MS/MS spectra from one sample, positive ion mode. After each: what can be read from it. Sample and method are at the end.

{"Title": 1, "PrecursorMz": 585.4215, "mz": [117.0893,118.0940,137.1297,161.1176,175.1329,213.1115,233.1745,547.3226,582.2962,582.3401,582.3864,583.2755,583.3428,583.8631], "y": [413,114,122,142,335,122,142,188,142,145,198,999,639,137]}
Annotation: Best ion formula, uncertain: C29H61O11+. A better scan would help confirm this. Some main peaks are unassigned, so the spectrum may be mixed. tR 273 s.

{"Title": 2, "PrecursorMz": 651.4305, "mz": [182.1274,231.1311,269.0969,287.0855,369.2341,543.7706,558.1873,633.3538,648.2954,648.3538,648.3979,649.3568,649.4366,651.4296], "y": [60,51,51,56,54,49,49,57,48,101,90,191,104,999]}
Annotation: No confident match or formula. tR 273 s.

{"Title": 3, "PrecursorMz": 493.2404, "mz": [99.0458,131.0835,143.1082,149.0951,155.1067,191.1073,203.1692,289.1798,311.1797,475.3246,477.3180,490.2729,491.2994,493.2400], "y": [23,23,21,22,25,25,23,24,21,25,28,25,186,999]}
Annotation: Best ion formula, uncertain: C24H38NaO9+. This ion alone may not settle the call. tR 274 s.
